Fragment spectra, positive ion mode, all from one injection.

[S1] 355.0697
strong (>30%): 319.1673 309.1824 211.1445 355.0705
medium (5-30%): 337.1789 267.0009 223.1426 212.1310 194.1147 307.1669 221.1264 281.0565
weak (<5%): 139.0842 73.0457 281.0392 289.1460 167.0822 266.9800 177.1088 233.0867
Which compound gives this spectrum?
Reads as siloxane background ion. This scan alone may not settle the call. Estimated probability 0.93. Elutes at 11.7 min.

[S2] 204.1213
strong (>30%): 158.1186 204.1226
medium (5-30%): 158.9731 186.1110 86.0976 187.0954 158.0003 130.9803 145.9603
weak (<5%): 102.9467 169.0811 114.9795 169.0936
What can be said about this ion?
Ion formula probably C9H18NO4+. Likely class: Carboxylic acids and derivatives. Estimated probability 0.86. Elutes at 11.7 min.
Annotated peaks: 204.1226 C9H18NO4+ (precursor); 187.0954 C9H15O4+ (loss of NH3); 186.1110 C9H16NO3+ (loss of H2O); 158.1186 C8H16NO2+ (loss of CH2O2); 86.0976 C5H12N+

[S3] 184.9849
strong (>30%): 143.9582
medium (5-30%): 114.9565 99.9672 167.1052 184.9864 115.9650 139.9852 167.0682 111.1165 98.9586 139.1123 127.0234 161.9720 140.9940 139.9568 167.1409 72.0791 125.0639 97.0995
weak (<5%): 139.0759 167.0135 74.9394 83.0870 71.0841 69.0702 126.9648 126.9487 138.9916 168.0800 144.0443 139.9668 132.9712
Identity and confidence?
Reads as inorganic or metal-containing ion. Estimated probability 0.80. Elutes at 11.7 min.

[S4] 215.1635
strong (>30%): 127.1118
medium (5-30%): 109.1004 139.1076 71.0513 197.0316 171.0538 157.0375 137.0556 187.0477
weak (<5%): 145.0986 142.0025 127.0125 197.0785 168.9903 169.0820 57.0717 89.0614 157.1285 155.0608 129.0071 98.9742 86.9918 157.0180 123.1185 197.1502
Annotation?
Ion formula probably C12H23O3+. This scan alone may not settle the call. Estimated probability 0.73. Elutes at 11.7 min.
Annotated peaks: 127.1118 C8H15O+ (loss of C4H8O2); 109.1004 C8H13+

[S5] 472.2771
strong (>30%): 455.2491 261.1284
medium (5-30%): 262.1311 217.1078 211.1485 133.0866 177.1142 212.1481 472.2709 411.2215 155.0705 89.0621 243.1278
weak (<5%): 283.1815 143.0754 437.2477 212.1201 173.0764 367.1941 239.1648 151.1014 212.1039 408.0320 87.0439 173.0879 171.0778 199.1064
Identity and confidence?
Ion formula probably C20H42NO11+. This scan alone may not settle the call. Estimated probability 0.74. Elutes at 11.7 min.
Annotated peaks: 472.2709 C20H42NO11+ (precursor); 455.2491 C20H39O11+ (loss of NH3); 411.2215 C18H35O10+ (loss of C2H7NO); 217.1078 C10H17O5+; 211.1485 C16H19+; 177.1142 C8H17O4+; 155.0705 C8H11O3+; 133.0866 C6H13O3+

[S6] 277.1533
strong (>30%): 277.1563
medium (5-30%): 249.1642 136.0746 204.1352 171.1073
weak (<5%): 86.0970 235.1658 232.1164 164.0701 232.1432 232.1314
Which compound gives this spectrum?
The ion is C15H21N2O3+. Elutes at 12.0 min.

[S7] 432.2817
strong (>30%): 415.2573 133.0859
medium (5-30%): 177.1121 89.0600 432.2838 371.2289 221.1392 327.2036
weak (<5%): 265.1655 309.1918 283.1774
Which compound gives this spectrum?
[M+NH4]+ of C18H38O10, probably Nonaethylene glycol, OCCOCCOCCOCCOCCOCCOCCOCCOCCO. Estimated probability 0.86. Elutes at 11.9 min.
Ranked candidates for C18H38O10 [M+NH4]+: Nonaethylene glycol, OCCOCCOCCOCCOCCOCCOCCOCCOCCO, p=0.86; none of these, p=0.14
Annotated peaks: 432.2838 C18H42NO10+ (precursor); 415.2573 C18H39O10+ (loss of NH3); 371.2289 C16H35O9+ (loss of C2H7NO); 327.2036 C14H31O8+; 221.1392 C10H21O5+; 177.1121 C8H17O4+; 133.0859 C6H13O3+; 89.0600 C4H9O2+

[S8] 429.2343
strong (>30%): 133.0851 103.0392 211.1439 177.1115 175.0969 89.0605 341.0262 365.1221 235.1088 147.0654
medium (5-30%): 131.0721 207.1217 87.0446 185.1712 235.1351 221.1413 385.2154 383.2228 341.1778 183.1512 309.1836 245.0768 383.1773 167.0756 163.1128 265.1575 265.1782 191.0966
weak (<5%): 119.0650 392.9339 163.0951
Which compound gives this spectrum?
Ion formula probably C18H37O11+. Estimated probability 0.83. Elutes at 12.0 min.
Annotated peaks: 341.1778 C14H29O9+ (loss of C4H8O2); 265.1782 C16H25O3+; 235.1351 C14H19O3+; 221.1413 C10H21O5+; 207.1217 C9H19O5+; 177.1115 C8H17O4+; 175.0969 C8H15O4+; 163.1128 C11H15O+; 147.0654 C6H11O4+; 133.0851 C6H13O3+; 131.0721 C6H11O3+; 103.0392 C4H7O3+; 89.0605 C4H9O2+; 87.0446 C4H7O2+

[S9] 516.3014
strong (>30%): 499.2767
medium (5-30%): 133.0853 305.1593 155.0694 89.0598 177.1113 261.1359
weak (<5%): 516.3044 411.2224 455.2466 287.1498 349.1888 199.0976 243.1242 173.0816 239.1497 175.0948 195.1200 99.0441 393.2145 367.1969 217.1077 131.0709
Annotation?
[M+NH4]+ of C22H42O12; best candidate, uncertain: OCCOCCOCCOCCOC1COC2C(OCCOCCOCCOCCO)COC12. Estimated probability 0.56. Elutes at 12.1 min.
Ranked candidates for C22H42O12 [M+NH4]+: OCCOCCOCCOCCOC1COC2C(OCCOCCOCCOCCO)COC12, p=0.56; O=C(CCCCC(=O)OCCOCCOCCOCCO)OCCOCCOCCOCCO, p=0.07; none of these, p=0.37
Annotated peaks: 516.3044 C22H46NO12+ (precursor); 499.2767 C22H43O12+ (loss of NH3); 455.2466 C20H39O11+ (loss of C2H7NO); 411.2224 C18H35O10+; 177.1113 C8H17O4+; 155.0694 C8H11O3+; 133.0853 C6H13O3+; 89.0598 C4H9O2+

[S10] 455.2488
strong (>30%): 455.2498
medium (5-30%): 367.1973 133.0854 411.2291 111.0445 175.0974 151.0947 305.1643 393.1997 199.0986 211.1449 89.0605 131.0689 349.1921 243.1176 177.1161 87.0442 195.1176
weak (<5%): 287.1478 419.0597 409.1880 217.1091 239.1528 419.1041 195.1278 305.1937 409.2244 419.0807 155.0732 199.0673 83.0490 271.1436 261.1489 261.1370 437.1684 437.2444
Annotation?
Ion formula probably C20H39O11+. Elutes at 12.1 min.

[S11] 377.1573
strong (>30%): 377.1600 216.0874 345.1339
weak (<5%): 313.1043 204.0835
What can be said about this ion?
[M+H]+ of C16H20N6O5, probably COC(=O)NC(CCc1c(C)nc2n(C)c3nc[nH]c3c(=O)n12)C(=O)OC. Estimated probability 0.74. Elutes at 12.0 min.
Ranked candidates for C16H20N6O5 [M+H]+: COC(=O)NC(CCc1c(C)nc2n(C)c3nc[nH]c3c(=O)n12)C(=O)OC, p=0.74; none of these, p=0.26
Annotated peaks: 377.1600 C16H21N6O5+ (precursor); 345.1339 C15H17N6O4+ (loss of CH4O); 313.1043 C14H13N6O3+ (loss of C2H8O2)

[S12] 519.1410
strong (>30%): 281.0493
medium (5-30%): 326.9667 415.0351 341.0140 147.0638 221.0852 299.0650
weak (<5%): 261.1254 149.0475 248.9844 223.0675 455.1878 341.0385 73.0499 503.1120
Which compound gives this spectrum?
Reads as siloxane background ion. Estimated probability 0.95. Elutes at 11.7 min.

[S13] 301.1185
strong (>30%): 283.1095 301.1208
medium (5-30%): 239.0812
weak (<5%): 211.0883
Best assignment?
[M+H]+ of C16H16N2O4; best candidate, uncertain: 3,4,5-trihydroxy-1-(9H-pyrido[3,4-b]indol-1-yl)pentan-1-one, O=C(CC(O)C(O)CO)c1nccc2c1[nH]c1ccccc12. Estimated probability 0.62. Elutes at 11.7 min.
Ranked candidates for C16H16N2O4 [M+H]+: 3,4,5-trihydroxy-1-(9H-pyrido[3,4-b]indol-1-yl)pentan-1-one, O=C(CC(O)C(O)CO)c1nccc2c1[nH]c1ccccc12, p=0.62; 3,4,5-trihydroxy-2-(9H-pyrido[3,4-b]indol-1-yl)pentanal, O=CC(c1nccc2c1[nH]c1ccccc12)C(O)C(O)CO, p=0.03; none of these, p=0.35
Annotated peaks: 301.1208 C16H17N2O4+ (precursor); 283.1095 C16H15N2O3+ (loss of H2O); 239.0812 C14H11N2O2+ (loss of C2H6O2)

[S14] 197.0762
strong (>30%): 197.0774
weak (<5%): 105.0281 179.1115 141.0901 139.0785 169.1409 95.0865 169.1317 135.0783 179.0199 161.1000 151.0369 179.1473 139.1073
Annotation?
Ion formula probably C8H14NaO4+. Another ion of the same compound would help confirm this. Elutes at 12.0 min.

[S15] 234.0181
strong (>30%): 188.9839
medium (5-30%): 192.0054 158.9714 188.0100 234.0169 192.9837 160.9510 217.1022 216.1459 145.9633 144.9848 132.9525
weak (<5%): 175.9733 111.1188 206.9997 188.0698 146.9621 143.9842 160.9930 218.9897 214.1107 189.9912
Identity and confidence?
Reads as inorganic or metal-containing ion. Estimated probability 0.80. Elutes at 11.7 min.

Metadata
Organism: Aspergillus sydowii
Mass spectrometer: TripleTOF 5600
Study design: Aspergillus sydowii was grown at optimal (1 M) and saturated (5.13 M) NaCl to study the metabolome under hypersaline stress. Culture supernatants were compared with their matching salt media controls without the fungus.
Sample: time: 4 days; method: TripleTOF 5600+ positive, Phenyl-Hexyl nanoLC; material: culture supernatant; treatment: 5.13 M NaCl; strain: EXF-12860
Study: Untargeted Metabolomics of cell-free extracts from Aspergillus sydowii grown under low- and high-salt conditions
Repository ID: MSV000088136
